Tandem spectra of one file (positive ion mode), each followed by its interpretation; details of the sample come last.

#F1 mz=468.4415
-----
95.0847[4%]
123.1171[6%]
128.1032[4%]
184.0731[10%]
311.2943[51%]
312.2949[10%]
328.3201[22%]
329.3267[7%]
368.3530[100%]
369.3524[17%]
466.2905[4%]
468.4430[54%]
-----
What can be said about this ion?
[M+H]+ of C29H57NO3; a weak lead is CCCCCCCCCCCCCCCCCC(=O)OCCN1C(C)(C)CC(O)CC1(C)C or something close to it. (p = 0.61). Elutes at 7.8 min.
Peak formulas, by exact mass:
  123.1171: C9H15+
  311.2943: C20H39O2+
  328.3201: C20H42NO2+
  368.3530: C23H46NO2+
  369.3524: C27H45+ loss of C2H13NO3
  468.4430: C29H58NO3+ (precursor)
Ranked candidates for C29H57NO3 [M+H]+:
  CCCCCCCCCCCCCCCCCC(=O)OCCN1C(C)(C)CC(O)CC1(C)C (0.61)
  none of these (0.39)

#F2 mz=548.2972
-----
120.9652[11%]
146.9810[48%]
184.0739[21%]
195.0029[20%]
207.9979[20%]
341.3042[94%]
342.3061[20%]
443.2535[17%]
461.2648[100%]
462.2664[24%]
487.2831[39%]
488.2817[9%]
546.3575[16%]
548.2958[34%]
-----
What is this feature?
Tentatively the lipid LPS 18:0 (C24H48NO9P, [M+Na]+). (p = 0.65). Elutes at 7.0 min.
Peak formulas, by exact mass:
  146.9810: C2H5NaO4P+
  195.0029: C3H9NaO6P+
  207.9979: C3H8NNaO6P+
  341.3042: C21H41O3+
  548.2958: C24H48NNaO9P+ (precursor)

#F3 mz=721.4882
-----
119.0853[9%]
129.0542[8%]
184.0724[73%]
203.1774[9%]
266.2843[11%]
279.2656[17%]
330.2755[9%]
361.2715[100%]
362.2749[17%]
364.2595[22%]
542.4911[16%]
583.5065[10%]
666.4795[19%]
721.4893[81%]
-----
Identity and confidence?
By mass alone: 119.0853 C9H11+. Elutes at 8.9 min.

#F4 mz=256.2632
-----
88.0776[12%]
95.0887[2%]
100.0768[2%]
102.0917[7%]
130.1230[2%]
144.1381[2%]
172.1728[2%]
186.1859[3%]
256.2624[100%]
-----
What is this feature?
Ion formula C16H34NO+; adduct and structure open. This scan alone may not settle the call. Elutes at 7.7 min.

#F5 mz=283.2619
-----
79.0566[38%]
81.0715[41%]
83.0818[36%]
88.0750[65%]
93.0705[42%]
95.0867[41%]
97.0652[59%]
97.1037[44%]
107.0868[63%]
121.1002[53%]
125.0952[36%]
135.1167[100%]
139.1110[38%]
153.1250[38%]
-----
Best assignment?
Ion formula C18H35O2+; adduct and structure open. This scan alone may not settle the call. Elutes at 8.4 min.

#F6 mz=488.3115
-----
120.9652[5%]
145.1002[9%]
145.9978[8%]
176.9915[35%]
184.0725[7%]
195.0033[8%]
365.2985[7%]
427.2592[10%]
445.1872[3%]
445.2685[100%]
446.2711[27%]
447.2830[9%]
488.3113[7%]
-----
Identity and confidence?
Likely the lipid LPE O-18:1 (C23H48NO6P, [M+Na]+). (p = 0.70). Elutes at 7.2 min.
Peak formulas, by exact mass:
  145.1002: C11H13+
  145.9978: C2H6NNaO3P+
  176.9915: C3H7NaO5P+
  195.0033: C3H9NaO6P+
  427.2592: C21H41NaO5P+ loss of C2H7NO
  445.2685: C21H43NaO6P+ loss of C2H5N
  447.2830: C21H45NaO6P+ loss of C2H3N
  488.3113: C23H48NNaO6P+ (precursor)

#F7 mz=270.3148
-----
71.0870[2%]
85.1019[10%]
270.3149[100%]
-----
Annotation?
Ion formula C18H40N+; adduct and structure open. Likely class: Organonitrogen compounds. (p = 1.00). Elutes at 7.2 min.
Peak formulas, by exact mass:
  85.1019: C6H13+
  270.3149: C18H40N+ (precursor)

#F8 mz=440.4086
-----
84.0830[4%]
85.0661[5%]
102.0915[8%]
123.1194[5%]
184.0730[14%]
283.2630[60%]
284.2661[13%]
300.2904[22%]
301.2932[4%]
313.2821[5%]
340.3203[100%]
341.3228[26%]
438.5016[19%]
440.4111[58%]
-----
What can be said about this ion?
Ion C27H54NO3+, likely [M+H]+ of C27H53NO3; structure open. Likely class: Fatty Acyls. This scan alone may not settle the call. (p = 0.87). Elutes at 7.2 min.
Peak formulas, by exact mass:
  102.0915: C5H12NO+
  283.2630: C18H35O2+
  300.2904: C18H38NO2+
  340.3203: C21H42NO2+
  440.4111: C27H54NO3+ (precursor)
Ranked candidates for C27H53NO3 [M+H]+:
  CCCCCCCCCCCCCCCC(=O)OCCN1C(C)(C)CC(O)CC1(C)C (in silico) (0.17)
  none of these (0.83)

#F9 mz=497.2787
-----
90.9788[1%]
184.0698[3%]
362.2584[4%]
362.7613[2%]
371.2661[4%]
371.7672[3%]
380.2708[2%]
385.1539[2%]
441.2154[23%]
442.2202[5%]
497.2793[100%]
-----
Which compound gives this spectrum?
Tentatively Cc1c(C)c(S(=O)(=O)NC(N)=NCCCC(N)C(=O)OC(C)(C)C)c(C)c2c1OC(C)(C)CC2 (C24H40N4O5S, [M+H]+). This scan alone may not settle the call. (p = 0.53). Elutes at 7.8 min.
Peak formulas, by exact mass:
  371.2661: C18H35N4O4+
  385.1539: C16H25N4O5S+
  441.2154: C20H33N4O5S+ loss of C4H8
  497.2793: C24H41N4O5S+ (precursor)
Ranked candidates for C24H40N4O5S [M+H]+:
  Cc1c(C)c(S(=O)(=O)NC(N)=NCCCC(N)C(=O)OC(C)(C)C)c(C)c2c1OC(C)(C)CC2 (0.53)
  none of these (0.47)

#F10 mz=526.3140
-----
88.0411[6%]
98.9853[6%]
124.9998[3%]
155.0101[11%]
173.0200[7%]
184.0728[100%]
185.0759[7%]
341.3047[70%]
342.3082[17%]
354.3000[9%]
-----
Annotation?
Tentatively the lipid LPS 18:0 (C24H48NO9P, [M+H]+). (p = 0.58). Elutes at 6.9 min.
Peak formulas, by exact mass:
  155.0101: C3H8O5P+
  173.0200: C3H10O6P+
  341.3047: C21H41O3+
  354.3000: C21H40NO3+

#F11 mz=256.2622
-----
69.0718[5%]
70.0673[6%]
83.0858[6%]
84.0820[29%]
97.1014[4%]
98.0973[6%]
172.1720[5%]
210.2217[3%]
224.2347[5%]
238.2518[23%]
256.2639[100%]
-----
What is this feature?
Ion formula C16H34NO+; adduct and structure open. This scan alone may not settle the call. Elutes at 8.7 min.

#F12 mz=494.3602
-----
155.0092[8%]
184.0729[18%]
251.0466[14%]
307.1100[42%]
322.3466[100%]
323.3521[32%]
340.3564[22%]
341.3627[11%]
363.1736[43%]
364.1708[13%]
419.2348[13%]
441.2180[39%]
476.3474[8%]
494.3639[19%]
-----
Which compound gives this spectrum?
Likely the lipid LPE O-20:1 (C25H52NO6P, [M+H]+). Elutes at 7.8 min.

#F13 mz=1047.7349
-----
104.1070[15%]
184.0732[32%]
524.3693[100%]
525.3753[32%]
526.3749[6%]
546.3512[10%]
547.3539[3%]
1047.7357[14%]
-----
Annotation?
Ion formula C52H109N2O14P2+; adduct and structure open. Some main peaks are unassigned, so the spectrum may be mixed. Elutes at 7.1 min.

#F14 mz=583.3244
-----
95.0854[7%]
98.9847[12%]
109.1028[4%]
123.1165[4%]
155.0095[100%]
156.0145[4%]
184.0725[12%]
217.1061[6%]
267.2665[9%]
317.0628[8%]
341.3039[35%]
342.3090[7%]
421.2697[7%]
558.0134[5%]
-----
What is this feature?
Likely the lipid LPI 18:0 (C27H53O12P, [M+H-H2O]+). (p = 0.77). Elutes at 6.9 min.
Peak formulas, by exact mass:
  95.0854: C7H11+
  98.9847: H4O4P+
  155.0095: C3H8O5P+
  217.1061: C10H17O5+
  267.2665: C18H35O+
  317.0628: C9H18O10P+
  341.3039: C21H41O3+
  421.2697: C21H42O6P+

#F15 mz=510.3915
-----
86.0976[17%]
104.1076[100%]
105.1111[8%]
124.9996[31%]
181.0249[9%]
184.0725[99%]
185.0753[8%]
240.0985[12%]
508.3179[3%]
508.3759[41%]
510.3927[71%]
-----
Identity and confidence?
Ion C26H57NO6P+, likely [M+H]+ of C26H56NO6P; structure open. Likely class: Glycerophospholipids. (p = 0.98). Elutes at 7.2 min.
Peak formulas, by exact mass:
  104.1076: C5H14NO+
  124.9996: C2H6O4P+
  181.0249: C5H10O5P+
  240.0985: C8H19NO5P+
  510.3927: C26H57NO6P+ (precursor)

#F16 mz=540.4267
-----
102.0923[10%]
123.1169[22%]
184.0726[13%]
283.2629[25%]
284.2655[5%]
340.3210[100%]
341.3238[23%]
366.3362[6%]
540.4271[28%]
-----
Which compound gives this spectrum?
Ion C31H58NO6+, likely [M+H]+ of C31H57NO6; structure open. (p = 0.81). Elutes at 7.3 min.
Peak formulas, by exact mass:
  102.0923: C5H12NO+
  123.1169: C9H15+
  283.2629: C18H35O2+
  340.3210: C21H42NO2+
  366.3362: C23H44NO2+
  540.4271: C31H58NO6+ (precursor)
Ranked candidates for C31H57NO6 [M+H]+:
  CCCCCCCCCCCCCCCC(=O)OCCN1C(C)(C)CC(OC(=O)CCC(=O)O)CC1(C)C (in silico) (0.23)
  none of these (0.77)

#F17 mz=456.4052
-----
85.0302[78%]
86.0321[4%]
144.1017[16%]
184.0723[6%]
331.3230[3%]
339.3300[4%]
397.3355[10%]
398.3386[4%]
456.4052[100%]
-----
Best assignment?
Ion formula C27H54NO4+; adduct and structure open. This scan alone may not settle the call. Elutes at 8.1 min.

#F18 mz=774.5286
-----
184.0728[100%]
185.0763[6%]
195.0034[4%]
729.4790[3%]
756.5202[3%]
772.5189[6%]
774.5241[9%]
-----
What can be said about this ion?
Tentatively the lipid PS 35:2 (C41H76NO10P, [M+H]+). (p = 0.57). Elutes at 8.2 min.

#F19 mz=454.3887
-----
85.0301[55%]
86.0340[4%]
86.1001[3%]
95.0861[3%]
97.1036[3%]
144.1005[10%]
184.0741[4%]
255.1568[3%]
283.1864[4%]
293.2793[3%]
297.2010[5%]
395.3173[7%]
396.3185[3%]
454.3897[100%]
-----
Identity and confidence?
Ion formula C27H52NO4+; adduct and structure open. This scan alone may not settle the call. Elutes at 7.6 min.

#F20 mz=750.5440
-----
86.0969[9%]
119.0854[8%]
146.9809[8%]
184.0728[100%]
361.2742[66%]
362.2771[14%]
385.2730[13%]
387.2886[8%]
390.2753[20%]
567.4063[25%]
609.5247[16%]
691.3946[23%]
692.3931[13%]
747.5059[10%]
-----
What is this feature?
Best ion formula, uncertain: C43H77NO7P+. Likely class: Glycerophospholipids. (p = 0.85). Elutes at 8.3 min.
Peak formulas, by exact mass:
  86.0969: C5H12N+
  119.0854: C9H11+
  361.2742: C23H37O3+
  387.2886: C25H39O3+
  390.2753: C20H41NO4P+
  567.4063: C32H58NO5P+•
  609.5247: C41H69O3+

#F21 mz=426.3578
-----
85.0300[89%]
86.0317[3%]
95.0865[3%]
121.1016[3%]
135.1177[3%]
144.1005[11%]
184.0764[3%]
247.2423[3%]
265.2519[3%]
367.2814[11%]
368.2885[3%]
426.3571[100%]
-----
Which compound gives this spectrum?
Ion formula C25H48NO4+; adduct and structure open. This scan alone may not settle the call. Elutes at 7.0 min.

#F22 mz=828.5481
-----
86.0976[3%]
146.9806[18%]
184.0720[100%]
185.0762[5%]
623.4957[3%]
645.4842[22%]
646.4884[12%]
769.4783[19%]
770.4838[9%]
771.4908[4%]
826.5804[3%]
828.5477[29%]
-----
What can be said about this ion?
Best ion formula, uncertain: C46H80NNaO8P+. Likely class: Glycerophospholipids. (p = 0.89). Elutes at 8.7 min.
Peak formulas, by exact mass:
  769.4783: C43H71NaO8P+ loss of C3H9N
  828.5477: C46H80NNaO8P+ (precursor)

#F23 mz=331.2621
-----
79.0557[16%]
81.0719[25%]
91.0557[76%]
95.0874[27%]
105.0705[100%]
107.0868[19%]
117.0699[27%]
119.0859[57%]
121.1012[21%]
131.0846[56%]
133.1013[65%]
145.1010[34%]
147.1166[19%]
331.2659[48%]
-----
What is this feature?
Ion C22H35O2+, likely [M+H]+ of C22H34O2; structure open. Likely class: Fatty Acyls. (p = 0.80). Elutes at 7.1 min.
Peak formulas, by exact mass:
  105.0705: C8H9+
  117.0699: C9H9+
  119.0859: C9H11+
  121.1012: C9H13+
  131.0846: C10H11+
  133.1013: C10H13+
  145.1010: C11H13+
  147.1166: C11H15+
  331.2659: C22H35O2+ (precursor)

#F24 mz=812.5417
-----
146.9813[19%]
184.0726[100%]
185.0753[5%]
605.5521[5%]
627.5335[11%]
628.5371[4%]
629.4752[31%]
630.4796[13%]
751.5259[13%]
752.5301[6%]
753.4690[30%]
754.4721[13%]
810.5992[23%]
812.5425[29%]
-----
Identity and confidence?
Best ion formula, uncertain: C42H80NNaO10P+. Likely class: Glycerophospholipids. (p = 0.62). Elutes at 8.4 min.
Peak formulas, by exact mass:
  146.9813: C2H5NaO4P+
  605.5521: C39H73O4+
  751.5259: C41H77NaO8P+ loss of CH3NO2
  753.4690: C39H71NaO10P+ loss of C3H9N
  812.5425: C42H80NNaO10P+ (precursor)

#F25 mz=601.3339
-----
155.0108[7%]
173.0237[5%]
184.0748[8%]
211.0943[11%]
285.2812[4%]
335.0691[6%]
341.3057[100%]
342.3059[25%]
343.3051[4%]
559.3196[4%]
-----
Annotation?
Likely the lipid LPI 18:0 (C27H53O12P, [M+H]+). (p = 0.76). Elutes at 7.4 min.
Peak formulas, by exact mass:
  155.0108: C3H8O5P+
  341.3057: C21H41O3+

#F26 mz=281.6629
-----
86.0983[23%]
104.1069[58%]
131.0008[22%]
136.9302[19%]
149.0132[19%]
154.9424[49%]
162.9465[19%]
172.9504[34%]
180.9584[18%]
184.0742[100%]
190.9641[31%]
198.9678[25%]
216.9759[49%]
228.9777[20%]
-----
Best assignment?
Likely inorganic or metal-containing ion. This scan alone may not settle the call. (p = 0.71). Elutes at 7.1 min.

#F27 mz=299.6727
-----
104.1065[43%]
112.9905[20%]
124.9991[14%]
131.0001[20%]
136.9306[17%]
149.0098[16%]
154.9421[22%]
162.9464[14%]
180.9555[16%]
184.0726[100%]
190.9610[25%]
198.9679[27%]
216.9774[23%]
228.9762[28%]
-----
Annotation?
Unknown. Elutes at 7.0 min.

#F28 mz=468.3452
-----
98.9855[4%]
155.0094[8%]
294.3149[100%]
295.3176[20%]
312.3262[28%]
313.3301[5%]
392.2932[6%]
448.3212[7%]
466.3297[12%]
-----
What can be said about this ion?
Likely the lipid LPE O-18:0 (C23H50NO6P, [M+H]+). (p = 0.89). Elutes at 7.1 min.
Peak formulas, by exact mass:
  155.0094: C3H8O5P+
  294.3149: C20H40N+
  312.3262: C20H42NO+
  392.2932: C20H43NO4P+ loss of C3H8O2

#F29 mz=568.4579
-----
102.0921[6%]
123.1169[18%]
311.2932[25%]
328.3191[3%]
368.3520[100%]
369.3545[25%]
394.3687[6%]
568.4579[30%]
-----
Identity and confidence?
Ion C33H62NO6+, likely [M+H]+ of C33H61NO6; structure open. (p = 0.85). Elutes at 7.9 min.
Peak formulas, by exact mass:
  102.0921: C5H12NO+
  123.1169: C9H15+
  311.2932: C20H39O2+
  368.3520: C23H46NO2+
  394.3687: C25H48NO2+
  568.4579: C33H62NO6+ (precursor)
Ranked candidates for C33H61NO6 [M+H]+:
  CCCCCCCCCCCCCCCCCC(=O)OCCN1C(C)(C)CC(OC(=O)CCC(=O)O)CC1(C)C (in silico) (0.21)
  none of these (0.79)

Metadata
Source: Mus musculus
Instrument: impact
Preparation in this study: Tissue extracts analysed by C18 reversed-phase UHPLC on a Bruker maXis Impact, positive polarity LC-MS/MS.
Run details: method: C18 RP-UHPLC positive maXis Impact; material: uterus; treatment: GBS colonization
Accession: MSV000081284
